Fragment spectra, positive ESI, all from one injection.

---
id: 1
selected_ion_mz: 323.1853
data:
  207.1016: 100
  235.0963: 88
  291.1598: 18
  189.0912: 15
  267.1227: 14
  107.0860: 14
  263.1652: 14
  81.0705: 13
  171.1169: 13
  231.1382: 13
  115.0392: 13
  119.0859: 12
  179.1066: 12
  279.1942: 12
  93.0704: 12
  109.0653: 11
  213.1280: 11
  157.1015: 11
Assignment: C18H27O5+; most likely C18H26O5 as [M+H]+. No structure assigned. RT = 10.2 min.
Fragment ions: m/z 291.1598 C17H23O4+ (loss of CH4O); m/z 267.1227 C14H19O5+ (loss of C4H8); m/z 263.1652 C16H23O3+ (loss of C2H4O2); m/z 235.0963 C13H15O4+ (loss of C5H12O); m/z 231.1382 C15H19O2+ (loss of C3H8O3); m/z 213.1280 C15H17O+ (loss of C3H10O4); m/z 207.1016 C12H15O3+ (loss of C6H12O2); m/z 189.0912 C12H13O2+ (loss of C6H14O3); m/z 179.1066 C11H15O2+ (loss of C7H12O3); m/z 171.1169 C13H15+ (loss of C5H12O5); m/z 157.1015 C12H13+ (loss of C6H14O5); m/z 119.0859 C9H11+; m/z 115.0392 C5H7O3+; m/z 109.0653 C7H9O+; m/z 107.0860 C8H11+; m/z 93.0704 C7H9+; m/z 81.0705 C6H9+

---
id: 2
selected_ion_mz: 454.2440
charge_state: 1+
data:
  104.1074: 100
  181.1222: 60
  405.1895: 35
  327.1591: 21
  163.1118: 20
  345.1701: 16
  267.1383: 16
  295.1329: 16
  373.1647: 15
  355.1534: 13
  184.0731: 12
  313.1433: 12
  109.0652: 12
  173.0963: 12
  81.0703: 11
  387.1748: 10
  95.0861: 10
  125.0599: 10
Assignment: Ion formula probably C23H36NO8+. RT = 9.8 min.
Fragment ions: m/z 373.1647 C21H25O6+ (loss of C2H11NO2); m/z 345.1701 C20H25O5+ (loss of C3H11NO3); m/z 327.1591 C20H23O4+ (loss of C3H13NO4); m/z 184.0731 C9H12O4+•; m/z 181.1222 C11H17O2+; m/z 173.0963 C12H13O+; m/z 163.1118 C11H15O+; m/z 125.0599 C7H9O2+; m/z 109.0652 C7H9O+; m/z 95.0861 C7H11+; m/z 81.0703 C6H9+

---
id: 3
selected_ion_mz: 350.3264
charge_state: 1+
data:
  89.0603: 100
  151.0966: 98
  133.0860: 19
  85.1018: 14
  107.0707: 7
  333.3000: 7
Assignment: [M+NH4]+ of C19H40O4; a weak lead is 2-[2-(2-tridecoxyethoxy)ethoxy]ethanol, CCCCCCCCCCCCCOCCOCCOCCO or something close to it. RT = 11.0 min.
Fragment ions: m/z 333.3000 C19H41O4+ (loss of NH3); m/z 151.0966 C6H15O4+ (loss of C13H29N); m/z 107.0707 C4H11O3+; m/z 85.1018 C6H13+
Ranked candidates for C19H40O4 [M+NH4]+: 2-[2-(2-tridecoxyethoxy)ethoxy]ethanol, CCCCCCCCCCCCCOCCOCCOCCO 0.47; not listed 0.53

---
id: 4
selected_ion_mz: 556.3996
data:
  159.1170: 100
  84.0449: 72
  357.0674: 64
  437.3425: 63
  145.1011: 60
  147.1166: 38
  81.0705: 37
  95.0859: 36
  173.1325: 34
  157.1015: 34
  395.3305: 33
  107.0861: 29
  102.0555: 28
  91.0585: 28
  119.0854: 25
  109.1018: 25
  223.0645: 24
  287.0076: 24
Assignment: C34H54NO5+; most likely C34H53NO5 as [M+H]+. No structure assigned. RT = 11.1 min.
Fragment ions: m/z 437.3425 C30H45O2+ (loss of C4H9NO3); m/z 395.3305 C28H43O+ (loss of C6H11NO4); m/z 223.0645 C14H9NO2+•; m/z 173.1325 C13H17+; m/z 159.1170 C12H15+; m/z 157.1015 C12H13+; m/z 147.1166 C11H15+; m/z 145.1011 C11H13+; m/z 119.0854 C9H11+; m/z 109.1018 C8H13+; m/z 107.0861 C8H11+; m/z 102.0555 C4H8NO2+; m/z 95.0859 C7H11+; m/z 84.0449 C4H6NO+; m/z 81.0705 C6H9+

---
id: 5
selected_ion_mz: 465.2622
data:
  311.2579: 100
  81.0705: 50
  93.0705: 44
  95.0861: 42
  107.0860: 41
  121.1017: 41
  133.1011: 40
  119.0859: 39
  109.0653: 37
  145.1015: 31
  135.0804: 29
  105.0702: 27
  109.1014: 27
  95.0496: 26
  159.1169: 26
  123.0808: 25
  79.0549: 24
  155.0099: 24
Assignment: Ion formula probably C22H42O8P+. A better scan would help confirm this. RT = 9.9 min.
Fragment ions: m/z 311.2579 C19H35O3+ (loss of C3H7O5P); m/z 159.1169 C12H15+; m/z 155.0099 C3H8O5P+; m/z 145.1015 C11H13+; m/z 135.0804 C9H11O+; m/z 133.1011 C10H13+; m/z 123.0808 C8H11O+; m/z 121.1017 C9H13+; m/z 119.0859 C9H11+; m/z 109.1014 C8H13+; m/z 109.0653 C7H9O+; m/z 107.0860 C8H11+; m/z 105.0702 C8H9+; m/z 95.0861 C7H11+; m/z 95.0496 C6H7O+; m/z 93.0705 C7H9+; m/z 81.0705 C6H9+; m/z 79.0549 C6H7+

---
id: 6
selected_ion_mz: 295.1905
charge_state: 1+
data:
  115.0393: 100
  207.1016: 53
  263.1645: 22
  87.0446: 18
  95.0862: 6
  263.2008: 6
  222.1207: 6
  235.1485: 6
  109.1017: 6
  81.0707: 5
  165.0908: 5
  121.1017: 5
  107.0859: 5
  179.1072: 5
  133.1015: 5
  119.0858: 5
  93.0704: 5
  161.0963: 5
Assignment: C17H27O4+; most likely C17H26O4 as [M+H]+. No structure assigned. RT = 10.7 min.
Fragment ions: m/z 263.1645 C16H23O3+ (loss of CH4O); m/z 207.1016 C12H15O3+ (loss of C5H12O); m/z 179.1072 C11H15O2+ (loss of C6H12O2); m/z 165.0908 C10H13O2+ (loss of C7H14O2); m/z 161.0963 C11H13O+ (loss of C6H14O3); m/z 133.1015 C10H13+ (loss of C7H14O4); m/z 121.1017 C9H13+ (loss of C8H14O4); m/z 119.0858 C9H11+ (loss of C8H16O4); m/z 115.0393 C5H7O3+ (loss of C12H20O); m/z 109.1017 C8H13+ (loss of C9H14O4); m/z 107.0859 C8H11+ (loss of C9H16O4); m/z 95.0862 C7H11+; m/z 93.0704 C7H9+; m/z 87.0446 C4H7O2+; m/z 81.0707 C6H9+

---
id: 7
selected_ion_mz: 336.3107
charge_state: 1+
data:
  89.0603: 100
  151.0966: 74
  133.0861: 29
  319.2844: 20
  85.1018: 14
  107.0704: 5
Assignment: Likely Triethylene Glycol Monododecyl Ether, CCCCCCCCCCCCOCCOCCOCCO or a close isomer (C18H38O4, [M+NH4]+). RT = 10.9 min.
Fragment ions: m/z 319.2844 C18H39O4+ (loss of NH3); m/z 151.0966 C6H15O4+ (loss of C12H27N); m/z 107.0704 C4H11O3+; m/z 85.1018 C6H13+
Ranked candidates for C18H38O4 [M+NH4]+: Triethylene Glycol Monododecyl Ether, CCCCCCCCCCCCOCCOCCOCCO 0.72; 2-[2-[2-(10-methylundecoxy)ethoxy]ethoxy]ethanol, CC(C)CCCCCCCCCOCCOCCOCCO 0.06; 2-[2-[2-(3-methylundecoxy)ethoxy]ethoxy]ethanol, CCCCCCCCC(C)CCOCCOCCOCCO 0.05; 2-[2-[2-(9-methylundecoxy)ethoxy]ethoxy]ethanol, CCC(C)CCCCCCCCOCCOCCOCCO 0.04; 2-[2-[2-(5-methylundecoxy)ethoxy]ethoxy]ethanol, CCCCCCC(C)CCCCOCCOCCOCCO 0.03; not listed 0.10

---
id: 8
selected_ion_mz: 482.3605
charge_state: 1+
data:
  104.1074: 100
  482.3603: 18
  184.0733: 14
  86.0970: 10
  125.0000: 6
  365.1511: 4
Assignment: Likely the lipid LPC O-16:0 (C24H52NO6P, [M+H]+). RT = 10.4 min.
Fragment ions: m/z 482.3603 precursor; m/z 184.0733 C5H15NO4P+; m/z 125.0000 C2H6O4P+; m/z 104.1074 C5H14NO+; m/z 86.0970 C5H12N+

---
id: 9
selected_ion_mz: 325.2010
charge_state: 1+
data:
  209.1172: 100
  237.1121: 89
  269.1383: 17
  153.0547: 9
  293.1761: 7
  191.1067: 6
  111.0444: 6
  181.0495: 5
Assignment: C18H29O5+; most likely C18H28O5 as [M+H]+. No structure assigned. RT = 10.2 min.
Fragment ions: m/z 293.1761 C17H25O4+ (loss of CH4O); m/z 269.1383 C14H21O5+ (loss of C4H8); m/z 237.1121 C13H17O4+ (loss of C5H12O); m/z 209.1172 C12H17O3+ (loss of C6H12O2); m/z 191.1067 C12H15O2+ (loss of C6H14O3); m/z 181.0495 C9H9O4+ (loss of C9H20O); m/z 153.0547 C8H9O3+ (loss of C10H20O2); m/z 111.0444 C6H7O2+

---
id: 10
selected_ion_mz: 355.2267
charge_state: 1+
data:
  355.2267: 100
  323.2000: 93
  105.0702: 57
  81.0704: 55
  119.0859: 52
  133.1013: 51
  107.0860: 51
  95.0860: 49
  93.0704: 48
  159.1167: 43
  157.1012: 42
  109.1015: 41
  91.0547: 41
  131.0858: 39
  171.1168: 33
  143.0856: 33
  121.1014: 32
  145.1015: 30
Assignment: Ion formula C23H31O3+; adduct and structure open. RT = 10.8 min.
Fragment ions: m/z 355.2267 precursor; m/z 171.1168 C13H15+ (loss of C10H16O3); m/z 159.1167 C12H15+ (loss of C11H16O3); m/z 157.1012 C12H13+ (loss of C11H18O3); m/z 145.1015 C11H13+; m/z 143.0856 C11H11+; m/z 133.1013 C10H13+; m/z 131.0858 C10H11+; m/z 121.1014 C9H13+; m/z 119.0859 C9H11+; m/z 109.1015 C8H13+; m/z 107.0860 C8H11+; m/z 105.0702 C8H9+; m/z 95.0860 C7H11+; m/z 93.0704 C7H9+; m/z 91.0547 C7H7+; m/z 81.0704 C6H9+

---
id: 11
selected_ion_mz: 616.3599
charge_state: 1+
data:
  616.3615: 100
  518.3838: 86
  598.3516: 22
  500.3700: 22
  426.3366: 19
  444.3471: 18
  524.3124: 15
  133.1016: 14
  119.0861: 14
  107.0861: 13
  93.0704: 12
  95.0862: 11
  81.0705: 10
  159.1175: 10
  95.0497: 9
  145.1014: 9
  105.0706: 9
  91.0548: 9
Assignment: Precursor loses H2O to 598.3516, H3PO4 to 518.3838. Ranked ion formulas (unconfirmed): C31H55NO9P+, score 0.69; C29H56NNaO9P+, score 0.12. If right, neutral C31H54NO9P, [M+H]+. Assuming C31H55NO9P+: fragments: 598.3516 C31H53NO8P+, 518.3838 C31H52NO5+, 444.3471 C28H46NO3+, 159.1175 C12H15+, 145.1014 C11H13+, 133.1016 C10H13+, 119.0861 C9H11+, 107.0861 C8H11+, 105.0706 C8H9+, 95.0862 C7H11+, 95.0497 C6H7O+, 93.0704 C7H9+, 91.0548 C7H7+, 81.0705 C6H9+. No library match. RT = 11.1 min

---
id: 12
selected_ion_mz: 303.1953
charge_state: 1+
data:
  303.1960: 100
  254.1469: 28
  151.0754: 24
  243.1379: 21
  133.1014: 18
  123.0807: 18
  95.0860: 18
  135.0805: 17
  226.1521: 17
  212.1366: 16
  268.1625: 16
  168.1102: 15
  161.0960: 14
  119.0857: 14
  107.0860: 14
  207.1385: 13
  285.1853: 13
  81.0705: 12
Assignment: Ion formula probably C19H27O3+. RT = 9.9 min.
Fragment ions: m/z 303.1960 precursor; m/z 285.1853 C19H25O2+ (loss of H2O); m/z 243.1379 C16H19O2+ (loss of C3H8O); m/z 207.1385 C13H19O2+ (loss of C6H8O); m/z 161.0960 C11H13O+ (loss of C8H14O2); m/z 151.0754 C9H11O2+ (loss of C10H16O); m/z 135.0805 C9H11O+ (loss of C10H16O2); m/z 133.1014 C10H13+ (loss of C9H14O3); m/z 123.0807 C8H11O+ (loss of C11H16O2); m/z 119.0857 C9H11+ (loss of C10H16O3); m/z 107.0860 C8H11+ (loss of C11H16O3); m/z 95.0860 C7H11+; m/z 81.0705 C6H9+

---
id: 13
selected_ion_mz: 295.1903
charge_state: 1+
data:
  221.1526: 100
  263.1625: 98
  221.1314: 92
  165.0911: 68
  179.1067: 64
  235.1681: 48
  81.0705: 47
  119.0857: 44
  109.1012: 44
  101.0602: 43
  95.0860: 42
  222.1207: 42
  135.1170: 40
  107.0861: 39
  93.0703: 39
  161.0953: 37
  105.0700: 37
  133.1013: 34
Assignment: C17H27O4+; most likely C17H26O4 as [M+H]+. No structure assigned. RT = 10.6 min

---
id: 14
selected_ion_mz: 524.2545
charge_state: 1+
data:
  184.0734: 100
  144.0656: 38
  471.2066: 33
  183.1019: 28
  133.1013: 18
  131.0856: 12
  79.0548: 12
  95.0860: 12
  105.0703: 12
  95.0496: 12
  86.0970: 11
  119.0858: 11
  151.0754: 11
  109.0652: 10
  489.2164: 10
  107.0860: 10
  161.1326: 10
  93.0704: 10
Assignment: Low-mass fragments fit 161.1326 C12H17+, 144.0656 C6H10NO3+, 133.1013 C10H13+, 131.0856 C10H11+, 119.0858 C9H11+, 109.0652 C7H9O+, 107.0860 C8H11+, 105.0703 C8H9+, 95.0860 C7H11+, 95.0496 C6H7O+, 93.0704 C7H9+, 86.0970 C5H12N+, 79.0548 C6H7+. Ranked ion formulas (unconfirmed): C32H34N3O4+, score 0.32. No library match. RT = 10.7 min

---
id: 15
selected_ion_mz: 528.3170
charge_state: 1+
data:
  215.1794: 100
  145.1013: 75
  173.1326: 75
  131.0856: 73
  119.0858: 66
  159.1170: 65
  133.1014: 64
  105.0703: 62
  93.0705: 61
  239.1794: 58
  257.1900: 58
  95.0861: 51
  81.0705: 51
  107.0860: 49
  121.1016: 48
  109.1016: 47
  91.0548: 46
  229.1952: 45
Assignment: Ion formula probably C27H46NO9+. RT = 9.7 min.
Fragment ions: m/z 257.1900 C18H25O+; m/z 239.1794 C18H23+; m/z 229.1952 C17H25+; m/z 215.1794 C16H23+; m/z 173.1326 C13H17+; m/z 159.1170 C12H15+; m/z 145.1013 C11H13+; m/z 133.1014 C10H13+; m/z 131.0856 C10H11+; m/z 121.1016 C9H13+; m/z 119.0858 C9H11+; m/z 109.1016 C8H13+; m/z 107.0860 C8H11+; m/z 105.0703 C8H9+; m/z 95.0861 C7H11+; m/z 93.0705 C7H9+; m/z 91.0548 C7H7+; m/z 81.0705 C6H9+

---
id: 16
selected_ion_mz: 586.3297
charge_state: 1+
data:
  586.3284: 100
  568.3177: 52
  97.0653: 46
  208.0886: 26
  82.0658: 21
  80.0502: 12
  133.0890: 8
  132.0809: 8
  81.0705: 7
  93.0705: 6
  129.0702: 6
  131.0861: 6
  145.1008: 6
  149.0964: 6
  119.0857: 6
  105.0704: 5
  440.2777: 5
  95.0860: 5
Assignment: Low-mass fragments fit 149.0964 C10H13O+, 132.0809 C9H10N+, 131.0861 C10H11+, 129.0702 C10H9+, 119.0857 C9H11+, 105.0704 C8H9+, 97.0653 C6H9O+, 95.0860 C7H11+, 93.0705 C7H9+, 82.0658 C5H8N+, 81.0705 C6H9+, 80.0502 C5H6N+. Ranked ion formulas (unconfirmed): C35H44N3O5+, score 0.10. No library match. RT = 10.5 min

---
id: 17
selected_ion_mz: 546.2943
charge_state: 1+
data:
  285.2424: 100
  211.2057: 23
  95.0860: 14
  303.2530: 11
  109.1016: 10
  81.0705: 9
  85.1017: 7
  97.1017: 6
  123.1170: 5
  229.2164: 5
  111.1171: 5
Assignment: Tentatively the lipid SQMG 14:0 (C23H44O11S, [M+NH4]+). RT = 9.7 min.
Fragment ions: m/z 303.2530 C17H35O4+; m/z 285.2424 C17H33O3+; m/z 229.2164 C14H29O2+; m/z 211.2057 C14H27O+; m/z 123.1170 C9H15+; m/z 111.1171 C8H15+; m/z 109.1016 C8H13+; m/z 97.1017 C7H13+; m/z 95.0860 C7H11+; m/z 85.1017 C6H13+; m/z 81.0705 C6H9+

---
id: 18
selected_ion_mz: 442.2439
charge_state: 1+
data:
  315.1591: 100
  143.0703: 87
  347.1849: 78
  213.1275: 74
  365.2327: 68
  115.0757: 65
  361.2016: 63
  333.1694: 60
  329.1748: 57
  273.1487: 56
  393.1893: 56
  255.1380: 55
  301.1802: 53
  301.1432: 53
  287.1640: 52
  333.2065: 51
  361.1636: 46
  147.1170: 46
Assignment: C22H36NO8+; most likely C22H32O8 as [M+NH4]+. No structure assigned. A better scan would help confirm this. RT = 9.8 min.
Fragment ions: m/z 365.2327 C21H33O5+ (loss of CH3NO3); m/z 361.2016 C21H29O5+ (loss of CH7NO3); m/z 347.1849 C20H27O5+ (loss of C2H9NO3); m/z 333.2065 C20H29O4+ (loss of C2H7NO4); m/z 333.1694 C19H25O5+ (loss of C3H11NO3); m/z 329.1748 C20H25O4+ (loss of C2H11NO4); m/z 315.1591 C19H23O4+ (loss of C3H13NO4); m/z 301.1802 C19H25O3+ (loss of C3H11NO5); m/z 213.1275 C15H17O+; m/z 147.1170 C11H15+; m/z 143.0703 C7H11O3+; m/z 115.0757 C6H11O2+

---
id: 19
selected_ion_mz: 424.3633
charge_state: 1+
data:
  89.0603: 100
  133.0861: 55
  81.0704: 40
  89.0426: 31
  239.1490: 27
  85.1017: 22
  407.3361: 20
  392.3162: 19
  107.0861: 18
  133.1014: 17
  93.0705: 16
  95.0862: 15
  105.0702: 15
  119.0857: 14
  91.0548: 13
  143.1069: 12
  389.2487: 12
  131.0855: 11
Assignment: Likely Laureth-5, CCCCCCCCCCCCOCCOCCOCCOCCOCCO or a close isomer (C22H46O6, [M+NH4]+). RT = 10.9 min.
Fragment ions: m/z 239.1490 C10H23O6+ (loss of C12H27N); m/z 143.1069 C8H15O2+; m/z 133.1014 C10H13+; m/z 131.0855 C10H11+; m/z 119.0857 C9H11+; m/z 107.0861 C8H11+; m/z 105.0702 C8H9+; m/z 95.0862 C7H11+; m/z 93.0705 C7H9+; m/z 91.0548 C7H7+; m/z 85.1017 C6H13+; m/z 81.0704 C6H9+
Ranked candidates for C22H46O6 [M+NH4]+: Laureth-5, CCCCCCCCCCCCOCCOCCOCCOCCOCCO 0.80; not listed 0.20

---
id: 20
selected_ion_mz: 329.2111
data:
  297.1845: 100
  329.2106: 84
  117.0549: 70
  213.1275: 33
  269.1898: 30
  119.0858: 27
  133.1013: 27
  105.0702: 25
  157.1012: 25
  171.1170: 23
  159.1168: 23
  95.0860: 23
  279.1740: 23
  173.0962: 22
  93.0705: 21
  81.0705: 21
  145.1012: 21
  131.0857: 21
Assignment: Ion formula C21H29O3+; adduct and structure open. RT = 10.6 min.
Fragment ions: m/z 329.2106 precursor; m/z 279.1740 C20H23O+ (loss of CH6O2); m/z 269.1898 C19H25O+ (loss of C2H4O2); m/z 213.1275 C15H17O+ (loss of C6H12O2); m/z 173.0962 C12H13O+ (loss of C9H16O2); m/z 171.1170 C13H15+ (loss of C8H14O3); m/z 159.1168 C12H15+ (loss of C9H14O3); m/z 157.1012 C12H13+ (loss of C9H16O3); m/z 145.1012 C11H13+ (loss of C10H16O3); m/z 133.1013 C10H13+ (loss of C11H16O3); m/z 131.0857 C10H11+ (loss of C11H18O3); m/z 119.0858 C9H11+; m/z 117.0549 C5H9O3+; m/z 105.0702 C8H9+; m/z 95.0860 C7H11+; m/z 93.0705 C7H9+; m/z 81.0705 C6H9+

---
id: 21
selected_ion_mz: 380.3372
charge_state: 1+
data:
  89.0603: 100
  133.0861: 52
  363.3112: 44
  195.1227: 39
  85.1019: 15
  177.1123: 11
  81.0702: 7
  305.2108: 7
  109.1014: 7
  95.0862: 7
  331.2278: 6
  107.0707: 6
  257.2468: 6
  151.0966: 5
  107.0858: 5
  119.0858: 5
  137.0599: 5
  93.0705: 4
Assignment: Likely 3,6,9,12-Tetraoxatetracosan-1-ol, CCCCCCCCCCCCOCCOCCOCCOCCO or a close isomer (C20H42O5, [M+NH4]+). RT = 11.0 min.
Fragment ions: m/z 363.3112 C20H43O5+ (loss of NH3); m/z 195.1227 C8H19O5+ (loss of C12H27N); m/z 151.0966 C6H15O4+; m/z 119.0858 C9H11+; m/z 109.1014 C8H13+; m/z 107.0858 C8H11+; m/z 107.0707 C4H11O3+; m/z 95.0862 C7H11+; m/z 93.0705 C7H9+; m/z 85.1019 C6H13+; m/z 81.0702 C6H9+
Ranked candidates for C20H42O5 [M+NH4]+: 3,6,9,12-Tetraoxatetracosan-1-ol, CCCCCCCCCCCCOCCOCCOCCOCCO 0.80; 2-[2-[2-[2-(3-methylundecoxy)ethoxy]ethoxy]ethoxy]ethanol, CCCCCCCCC(C)CCOCCOCCOCCOCCO 0.06; not listed 0.14

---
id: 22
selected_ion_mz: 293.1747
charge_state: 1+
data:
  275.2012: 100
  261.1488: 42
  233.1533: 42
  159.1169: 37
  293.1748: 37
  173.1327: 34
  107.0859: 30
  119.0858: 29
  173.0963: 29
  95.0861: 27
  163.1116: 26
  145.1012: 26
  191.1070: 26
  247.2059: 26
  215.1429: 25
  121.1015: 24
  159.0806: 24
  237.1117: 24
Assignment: Ion formula C17H25O4+; adduct and structure open. RT = 9.9 min.
Fragment ions: m/z 293.1748 precursor; m/z 261.1488 C16H21O3+ (loss of CH4O); m/z 233.1533 C15H21O2+ (loss of C2H4O2); m/z 215.1429 C15H19O+ (loss of C2H6O3); m/z 191.1070 C12H15O2+ (loss of C5H10O2); m/z 173.1327 C13H17+ (loss of C4H8O4); m/z 173.0963 C12H13O+ (loss of C5H12O3); m/z 163.1116 C11H15O+ (loss of C6H10O3); m/z 159.1169 C12H15+ (loss of C5H10O4); m/z 159.0806 C11H11O+ (loss of C6H14O3); m/z 145.1012 C11H13+ (loss of C6H12O4); m/z 121.1015 C9H13+ (loss of C8H12O4); m/z 119.0858 C9H11+ (loss of C8H14O4); m/z 107.0859 C8H11+ (loss of C9H14O4); m/z 95.0861 C7H11+ (loss of C10H14O4)

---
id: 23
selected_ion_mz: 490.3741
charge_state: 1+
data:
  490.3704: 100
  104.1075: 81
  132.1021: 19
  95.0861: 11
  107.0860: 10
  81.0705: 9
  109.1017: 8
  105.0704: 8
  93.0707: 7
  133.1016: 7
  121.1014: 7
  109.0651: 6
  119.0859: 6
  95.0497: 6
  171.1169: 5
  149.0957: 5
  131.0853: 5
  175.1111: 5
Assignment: Ranked ion formulas (unconfirmed): C26H52NO7+, score 0.65. Assuming C26H52NO7+: fragment formulas: 171.1169 C13H15+, 149.0957 C10H13O+, 133.1016 C10H13+, 131.0853 C10H11+, 121.1014 C9H13+, 119.0859 C9H11+, 109.1017 C8H13+, 109.0651 C7H9O+, 107.0860 C8H11+, 105.0704 C8H9+, 95.0861 C7H11+, 95.0497 C6H7O+, 93.0707 C7H9+, 81.0705 C6H9+. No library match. RT = 10.2 min

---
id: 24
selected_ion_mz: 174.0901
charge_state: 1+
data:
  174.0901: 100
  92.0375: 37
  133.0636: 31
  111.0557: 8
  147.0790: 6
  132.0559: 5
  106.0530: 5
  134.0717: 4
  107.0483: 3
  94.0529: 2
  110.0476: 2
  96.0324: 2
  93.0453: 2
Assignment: Precursor loses HCN to 147.0790. Low-mass fragments fit 134.0717 C7H8N3+, 132.0559 C7H6N3+. No confident formula. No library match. RT = 11.1 min

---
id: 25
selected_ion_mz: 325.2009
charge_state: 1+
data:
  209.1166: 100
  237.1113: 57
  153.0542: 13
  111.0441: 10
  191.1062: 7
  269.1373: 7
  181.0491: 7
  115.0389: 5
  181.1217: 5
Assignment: Ion formula C18H29O5+; adduct and structure open. A better scan would help confirm this. RT = 10.1 min

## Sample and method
Source given for the study: environmental samples
Mass spectrometer: Q Exactive
Preparation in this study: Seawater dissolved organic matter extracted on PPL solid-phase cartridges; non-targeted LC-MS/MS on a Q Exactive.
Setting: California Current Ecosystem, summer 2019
Extract: PPL solid-phase extraction
Material: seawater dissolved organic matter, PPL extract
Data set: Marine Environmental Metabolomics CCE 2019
